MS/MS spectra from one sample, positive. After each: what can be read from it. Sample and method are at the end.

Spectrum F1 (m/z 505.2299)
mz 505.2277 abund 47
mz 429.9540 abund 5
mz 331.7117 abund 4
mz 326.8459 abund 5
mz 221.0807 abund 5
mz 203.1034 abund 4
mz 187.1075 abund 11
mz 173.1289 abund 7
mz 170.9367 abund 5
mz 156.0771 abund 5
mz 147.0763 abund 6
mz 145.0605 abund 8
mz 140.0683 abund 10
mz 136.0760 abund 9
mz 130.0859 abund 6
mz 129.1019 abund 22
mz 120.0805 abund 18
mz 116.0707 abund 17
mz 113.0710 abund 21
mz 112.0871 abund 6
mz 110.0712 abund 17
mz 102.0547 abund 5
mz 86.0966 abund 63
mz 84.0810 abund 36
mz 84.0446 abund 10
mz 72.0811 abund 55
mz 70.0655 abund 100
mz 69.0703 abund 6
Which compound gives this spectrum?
By mass alone: 145.0605 C5H9N2O3+, 120.0805 C8H10N+, 116.0707 C5H10NO2+, 113.0710 C5H9N2O+, 102.0547 C4H8NO2+, 86.0966 C5H12N+, 84.0810 C5H10N+, 84.0446 C4H6NO+, 72.0811 C4H10N+, 70.0655 C4H8N+, 69.0703 C5H9+. Often a marker: 120.0805 (phenylalanine immonium), 86.0966 (leucine or isoleucine immonium), 84.0810 (lysine or pipecolate immonium); isomers are possible. No confident formula. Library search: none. Eluted at 2.1 min.

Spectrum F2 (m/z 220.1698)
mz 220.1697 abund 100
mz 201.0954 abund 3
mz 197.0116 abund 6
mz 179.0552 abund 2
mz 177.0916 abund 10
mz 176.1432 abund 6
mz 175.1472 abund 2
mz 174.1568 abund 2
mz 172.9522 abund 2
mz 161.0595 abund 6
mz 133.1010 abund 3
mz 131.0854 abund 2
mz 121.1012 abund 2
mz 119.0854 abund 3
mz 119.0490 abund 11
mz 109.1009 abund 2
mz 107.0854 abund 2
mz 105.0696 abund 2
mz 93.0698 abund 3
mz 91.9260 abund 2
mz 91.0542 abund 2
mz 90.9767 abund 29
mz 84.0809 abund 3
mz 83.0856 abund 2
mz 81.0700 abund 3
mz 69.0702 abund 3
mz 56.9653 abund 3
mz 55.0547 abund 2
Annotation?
Ion formula probably C14H22NO+. Eluted at 2.6 min.

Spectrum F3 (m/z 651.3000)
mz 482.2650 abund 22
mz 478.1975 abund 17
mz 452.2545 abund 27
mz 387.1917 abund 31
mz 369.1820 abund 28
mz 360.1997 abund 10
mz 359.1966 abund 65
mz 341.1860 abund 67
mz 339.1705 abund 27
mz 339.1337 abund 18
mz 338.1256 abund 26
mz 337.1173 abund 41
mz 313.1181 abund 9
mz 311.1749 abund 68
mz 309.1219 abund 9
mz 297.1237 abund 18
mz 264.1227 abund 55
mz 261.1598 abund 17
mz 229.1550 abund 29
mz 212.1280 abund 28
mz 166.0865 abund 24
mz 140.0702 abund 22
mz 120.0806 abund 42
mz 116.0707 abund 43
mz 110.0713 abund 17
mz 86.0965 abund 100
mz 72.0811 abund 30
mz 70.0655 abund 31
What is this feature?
By mass alone: 120.0806 C8H10N+, 116.0707 C5H10NO2+, 86.0965 C5H12N+, 72.0811 C4H10N+, 70.0655 C4H8N+. Often a marker: 120.0806 (phenylalanine immonium), 86.0965 (leucine or isoleucine immonium), 70.0655 (proline immonium); isomers are possible. No confident formula. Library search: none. Eluted at 2.9 min.

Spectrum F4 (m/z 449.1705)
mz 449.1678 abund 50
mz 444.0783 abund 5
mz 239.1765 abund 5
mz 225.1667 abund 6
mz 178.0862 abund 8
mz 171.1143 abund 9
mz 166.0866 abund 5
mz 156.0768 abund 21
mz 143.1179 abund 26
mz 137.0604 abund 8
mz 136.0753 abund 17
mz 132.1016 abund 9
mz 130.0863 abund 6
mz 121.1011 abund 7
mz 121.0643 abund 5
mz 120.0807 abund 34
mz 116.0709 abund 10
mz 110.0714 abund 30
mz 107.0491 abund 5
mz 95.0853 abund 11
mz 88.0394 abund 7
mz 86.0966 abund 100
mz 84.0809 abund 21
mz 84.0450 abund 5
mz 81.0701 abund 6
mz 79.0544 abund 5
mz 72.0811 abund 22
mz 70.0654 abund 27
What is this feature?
By mass alone: 121.1011 C9H13+, 120.0807 C8H10N+, 116.0709 C5H10NO2+, 95.0853 C7H11+, 88.0394 C3H6NO2+, 86.0966 C5H12N+, 84.0809 C5H10N+, 81.0701 C6H9+, 79.0544 C6H7+, 72.0811 C4H10N+, 70.0654 C4H8N+. Often a marker: 120.0807 (phenylalanine immonium), 86.0966 (leucine or isoleucine immonium), 84.0809 (lysine or pipecolate immonium); isomers are possible. No confident formula. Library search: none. Eluted at 2.9 min.

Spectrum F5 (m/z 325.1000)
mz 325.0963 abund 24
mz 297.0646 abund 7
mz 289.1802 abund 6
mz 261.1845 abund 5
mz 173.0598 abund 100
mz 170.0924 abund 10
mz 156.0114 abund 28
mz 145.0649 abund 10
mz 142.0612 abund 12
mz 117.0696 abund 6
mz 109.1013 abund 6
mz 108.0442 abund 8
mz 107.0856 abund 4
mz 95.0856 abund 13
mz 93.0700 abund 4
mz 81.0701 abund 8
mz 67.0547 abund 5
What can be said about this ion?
By mass alone: 117.0696 C9H9+, 109.1013 C8H13+, 95.0856 C7H11+, 81.0701 C6H9+, 67.0547 C5H7+. Ranked ion formulas (unconfirmed): C12H18N2NaO7+ (score 0.08, explains 79%). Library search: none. Eluted at 3.5 min.

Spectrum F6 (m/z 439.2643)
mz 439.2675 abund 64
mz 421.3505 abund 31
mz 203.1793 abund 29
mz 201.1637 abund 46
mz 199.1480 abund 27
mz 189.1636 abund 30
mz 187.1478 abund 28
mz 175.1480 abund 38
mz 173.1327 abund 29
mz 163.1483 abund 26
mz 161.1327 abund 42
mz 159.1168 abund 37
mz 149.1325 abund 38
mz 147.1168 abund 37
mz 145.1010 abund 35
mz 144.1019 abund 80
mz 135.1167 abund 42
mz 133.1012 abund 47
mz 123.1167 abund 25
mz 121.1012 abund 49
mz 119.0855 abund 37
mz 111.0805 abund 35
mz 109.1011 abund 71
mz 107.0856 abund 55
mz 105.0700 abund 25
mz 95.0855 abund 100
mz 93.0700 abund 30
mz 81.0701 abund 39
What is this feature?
By mass alone: 173.1327 C13H17+, 163.1483 C12H19+, 161.1327 C12H17+, 159.1168 C12H15+, 149.1325 C11H17+, 147.1168 C11H15+, 145.1010 C11H13+, 135.1167 C10H15+, 133.1012 C10H13+, 123.1167 C9H15+, 121.1012 C9H13+, 119.0855 C9H11+, 109.1011 C8H13+, 107.0856 C8H11+, 105.0700 C8H9+, 95.0855 C7H11+, 93.0700 C7H9+, 81.0701 C6H9+. No confident formula. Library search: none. Eluted at 4.1 min.

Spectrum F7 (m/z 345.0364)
mz 345.0364 abund 100 (precursor)
mz 327.1978 abund 2
mz 313.1060 abund 7
mz 300.0325 abund 13
mz 299.0304 abund 56 (C15H11N2OS2+ (CH2O2 lost))
mz 272.1351 abund 9
mz 263.1293 abund 3
mz 259.0079 abund 3
mz 258.0042 abund 39 (C13H8NOS2+ (C3H5NO2 lost))
mz 251.1474 abund 3
mz 250.1395 abund 3
mz 242.1431 abund 3
mz 242.0460 abund 3
mz 241.0433 abund 25 (C13H9N2OS+)
mz 233.1376 abund 10
mz 161.1326 abund 3
mz 159.1163 abund 3
mz 121.1011 abund 3
mz 119.0859 abund 3
mz 109.1013 abund 4
mz 107.0854 abund 2
mz 95.0854 abund 7
mz 93.0700 abund 4
mz 89.0598 abund 3
mz 86.9901 abund 3 (C3H3OS+)
mz 81.0700 abund 7
mz 58.9954 abund 3 (C2H3S+)
Identity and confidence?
C16H13N2O3S2+; most likely C16H12N2O3S2 as [M+H]+. No structure assigned. (p = 0.90). Eluted at 4.3 min.
Ranked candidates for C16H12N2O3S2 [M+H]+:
  O=C(O)C1CSC(C2=NC3=CC(C=c4cc(O)ccc4=C3)S2)=N1 0.08
  COc1ccc2c(ccc3nc(C4=NC(C(=O)O)CS4)sc32)c1 (in silico) 0.05
  something else 0.87

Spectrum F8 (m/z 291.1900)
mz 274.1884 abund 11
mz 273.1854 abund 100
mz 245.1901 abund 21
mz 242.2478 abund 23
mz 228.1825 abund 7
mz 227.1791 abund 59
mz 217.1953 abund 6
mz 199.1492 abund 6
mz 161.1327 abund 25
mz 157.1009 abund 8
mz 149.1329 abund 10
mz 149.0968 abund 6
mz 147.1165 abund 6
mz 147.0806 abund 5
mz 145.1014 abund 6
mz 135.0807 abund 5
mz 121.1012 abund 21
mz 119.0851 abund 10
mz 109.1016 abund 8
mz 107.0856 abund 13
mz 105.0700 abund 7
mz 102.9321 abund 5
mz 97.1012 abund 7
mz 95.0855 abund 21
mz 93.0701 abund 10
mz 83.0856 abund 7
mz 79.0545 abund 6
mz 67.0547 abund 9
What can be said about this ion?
By mass alone: 161.1327 C12H17+, 157.1009 C12H13+, 149.1329 C11H17+, 147.1165 C11H15+, 145.1014 C11H13+, 121.1012 C9H13+, 109.1016 C8H13+, 107.0856 C8H11+, 105.0700 C8H9+, 97.1012 C7H13+, 95.0855 C7H11+, 93.0701 C7H9+, 83.0856 C6H11+, 79.0545 C6H7+, 67.0547 C5H7+. No confident formula. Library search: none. Eluted at 4.4 min.

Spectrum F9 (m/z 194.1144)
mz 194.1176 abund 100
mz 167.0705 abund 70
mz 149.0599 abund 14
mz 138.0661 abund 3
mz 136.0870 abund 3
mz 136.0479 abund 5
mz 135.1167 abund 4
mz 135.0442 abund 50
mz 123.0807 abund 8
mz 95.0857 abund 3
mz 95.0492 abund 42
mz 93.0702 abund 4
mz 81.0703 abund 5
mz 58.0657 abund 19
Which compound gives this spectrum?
By mass alone: 81.0703 C6H9+, 58.0657 C3H8N+. No confident formula. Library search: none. Eluted at 4.9 min.

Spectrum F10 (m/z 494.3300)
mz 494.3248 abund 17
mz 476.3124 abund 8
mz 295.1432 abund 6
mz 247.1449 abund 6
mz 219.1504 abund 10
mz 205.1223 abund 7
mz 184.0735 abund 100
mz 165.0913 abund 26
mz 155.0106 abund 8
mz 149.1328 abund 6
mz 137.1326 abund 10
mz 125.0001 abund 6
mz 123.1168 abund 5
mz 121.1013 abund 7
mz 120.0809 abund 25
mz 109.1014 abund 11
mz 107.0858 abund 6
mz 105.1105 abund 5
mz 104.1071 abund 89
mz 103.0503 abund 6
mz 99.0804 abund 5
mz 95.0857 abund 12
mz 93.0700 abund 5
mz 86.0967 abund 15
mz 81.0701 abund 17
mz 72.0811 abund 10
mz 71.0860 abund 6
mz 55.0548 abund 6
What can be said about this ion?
By mass alone: 149.1328 C11H17+, 137.1326 C10H17+, 123.1168 C9H15+, 121.1013 C9H13+, 120.0809 C8H10N+, 109.1014 C8H13+, 107.0858 C8H11+, 104.1071 C5H14NO+, 95.0857 C7H11+, 93.0700 C7H9+, 86.0967 C5H12N+, 81.0701 C6H9+, 72.0811 C4H10N+, 71.0860 C5H11+, 55.0548 C4H7+. Often a marker: 120.0809 (phenylalanine immonium), 104.1071 (choline); isomers are possible. No confident formula. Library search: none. Eluted at 5.0 min.

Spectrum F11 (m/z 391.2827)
mz 391.2820 abund 21 (precursor)
mz 369.1728 abund 12
mz 355.2888 abund 8
mz 351.1620 abund 59
mz 349.1442 abund 5
mz 321.1508 abund 9
mz 267.0678 abund 8
mz 263.2370 abund 10 (C18H31O+)
mz 245.2265 abund 8 (C18H29+)
mz 167.0339 abund 12 (C8H7O4+)
mz 163.0751 abund 5 (C10H11O2+)
mz 150.0272 abund 6
mz 149.1327 abund 5 (C11H17+)
mz 149.0597 abund 6 (C9H9O2+)
mz 149.0235 abund 100 (C8H5O3+)
mz 123.1170 abund 8 (C9H15+)
mz 121.1012 abund 8 (C9H13+)
mz 119.0858 abund 7 (C9H11+)
mz 109.1013 abund 13 (C8H13+)
mz 105.0699 abund 5 (C8H9+)
mz 97.1013 abund 7 (C7H13+)
mz 95.0856 abund 16 (C7H11+)
mz 83.0857 abund 9 (C6H11+)
mz 81.0701 abund 17 (C6H9+)
mz 71.0859 abund 21 (C5H11+)
mz 69.0703 abund 7 (C5H9+)
mz 67.0547 abund 6 (C5H7+)
mz 57.0704 abund 18 (C4H9+)
Annotation?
Ion formula probably C24H39O4+. (p = 0.84). Eluted at 5.3 min.

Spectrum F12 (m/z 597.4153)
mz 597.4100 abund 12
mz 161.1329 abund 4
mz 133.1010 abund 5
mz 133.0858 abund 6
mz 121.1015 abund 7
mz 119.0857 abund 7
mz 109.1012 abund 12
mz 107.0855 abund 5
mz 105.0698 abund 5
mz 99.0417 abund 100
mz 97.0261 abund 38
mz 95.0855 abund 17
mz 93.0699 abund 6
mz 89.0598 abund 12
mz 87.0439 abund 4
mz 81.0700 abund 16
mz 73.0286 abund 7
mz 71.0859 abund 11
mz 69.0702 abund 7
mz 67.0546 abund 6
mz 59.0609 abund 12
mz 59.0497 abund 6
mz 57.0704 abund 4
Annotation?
By mass alone: 121.1015 C9H13+, 119.0857 C9H11+, 109.1012 C8H13+, 95.0855 C7H11+, 93.0699 C7H9+, 89.0598 C4H9O2+, 81.0700 C6H9+, 73.0286 C3H5O2+, 71.0859 C5H11+, 69.0702 C5H9+, 67.0546 C5H7+, 59.0609 C2H7N2+, 59.0497 C3H7O+. No confident formula. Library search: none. Eluted at 5.5 min.

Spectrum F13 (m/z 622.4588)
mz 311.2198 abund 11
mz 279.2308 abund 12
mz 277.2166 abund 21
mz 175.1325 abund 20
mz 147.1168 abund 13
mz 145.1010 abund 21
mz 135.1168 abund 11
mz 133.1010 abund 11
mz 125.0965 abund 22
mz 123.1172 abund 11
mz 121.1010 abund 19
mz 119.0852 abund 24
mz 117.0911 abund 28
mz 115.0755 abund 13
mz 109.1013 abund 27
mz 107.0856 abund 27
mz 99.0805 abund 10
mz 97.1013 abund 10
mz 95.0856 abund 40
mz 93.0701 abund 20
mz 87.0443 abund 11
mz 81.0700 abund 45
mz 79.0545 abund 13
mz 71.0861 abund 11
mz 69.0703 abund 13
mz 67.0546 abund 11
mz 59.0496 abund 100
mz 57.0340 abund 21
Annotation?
By mass alone: 147.1168 C11H15+, 145.1010 C11H13+, 135.1168 C10H15+, 133.1010 C10H13+, 123.1172 C9H15+, 121.1010 C9H13+, 119.0852 C9H11+, 109.1013 C8H13+, 107.0856 C8H11+, 97.1013 C7H13+, 95.0856 C7H11+, 93.0701 C7H9+, 87.0443 C4H7O2+, 81.0700 C6H9+, 79.0545 C6H7+, 71.0861 C5H11+, 69.0703 C5H9+, 67.0546 C5H7+, 59.0496 C3H7O+, 57.0340 C3H5O+. Ranked ion formulas (unconfirmed): C36H65NO5P+ (score 0.17, explains 100%). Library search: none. Eluted at 5.5 min.

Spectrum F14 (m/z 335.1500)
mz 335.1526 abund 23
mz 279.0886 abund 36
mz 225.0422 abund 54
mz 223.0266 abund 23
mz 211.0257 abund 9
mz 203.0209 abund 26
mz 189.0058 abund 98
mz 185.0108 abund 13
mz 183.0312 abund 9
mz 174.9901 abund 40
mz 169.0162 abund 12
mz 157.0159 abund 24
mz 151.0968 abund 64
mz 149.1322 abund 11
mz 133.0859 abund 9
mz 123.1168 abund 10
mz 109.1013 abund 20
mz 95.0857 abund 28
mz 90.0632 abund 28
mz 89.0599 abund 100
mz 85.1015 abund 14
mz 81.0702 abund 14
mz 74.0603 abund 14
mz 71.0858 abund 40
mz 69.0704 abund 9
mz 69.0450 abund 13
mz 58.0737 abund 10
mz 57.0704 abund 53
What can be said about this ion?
Neutral losses: C4H8 to 279.0886. By mass alone: 149.1322 C11H17+, 123.1168 C9H15+, 109.1013 C8H13+, 95.0857 C7H11+, 89.0599 C4H9O2+, 85.1015 C6H13+, 81.0702 C6H9+, 74.0603 C3H8NO+, 71.0858 C5H11+, 69.0704 C5H9+, 69.0450 C3H5N2+, 57.0704 C4H9+. Often a marker: 89.0599 (polyethylene glycol unit); isomers are possible. No confident formula. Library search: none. Eluted at 5.6 min.

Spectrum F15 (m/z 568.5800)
mz 538.5377 abund 4
mz 537.5355 abund 24 (C34H69N2O2+ (CH5N lost))
mz 300.3094 abund 6
mz 299.3050 abund 27 (C18H39N2O+)
mz 283.2820 abund 24
mz 282.2784 abund 100 (C18H36NO+)
mz 281.2946 abund 41 (C18H37N2+)
Identity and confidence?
[M+NH4]+ of C35H70N2O2; a weak lead is N-[2-(hexadecanoylamino)ethyl]heptadecanamide, CCCCCCCCCCCCCCCCC(=O)NCCNC(=O)CCCCCCCCCCCCCCC or something close to it. (p = 0.60). Eluted at 6.0 min.
Ranked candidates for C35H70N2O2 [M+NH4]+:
  N-[2-(hexadecanoylamino)ethyl]heptadecanamide, CCCCCCCCCCCCCCCCC(=O)NCCNC(=O)CCCCCCCCCCCCCCC 0.60
  something else 0.40

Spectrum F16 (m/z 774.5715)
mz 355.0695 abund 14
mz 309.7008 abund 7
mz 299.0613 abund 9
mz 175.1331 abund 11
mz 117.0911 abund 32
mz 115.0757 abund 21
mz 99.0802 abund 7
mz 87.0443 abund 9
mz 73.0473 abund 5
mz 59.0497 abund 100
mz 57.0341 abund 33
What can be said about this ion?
By mass alone: 87.0443 C4H7O2+, 59.0497 C3H7O+, 57.0341 C3H5O+. No confident formula. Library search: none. Eluted at 6.2 min.

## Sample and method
Species: Mus musculus
MS platform: Q Exactive
Study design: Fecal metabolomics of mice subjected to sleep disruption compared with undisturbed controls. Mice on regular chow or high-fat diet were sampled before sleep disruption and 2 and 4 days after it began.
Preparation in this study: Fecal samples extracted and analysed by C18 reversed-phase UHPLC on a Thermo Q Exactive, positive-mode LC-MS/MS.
Time: day 4 of sleep disruption
Material: feces
Medium: regular chow diet
Treatment: control (no sleep disruption)
Strain: C57BL/6N
Method: C18 RP UHPLC, Q Exactive, positive mode
Latitude and longitude as deposited: 42.06 N, 87.67 W
Title: ONR MouseStudy
Tags: Sleep Disruption
MassIVE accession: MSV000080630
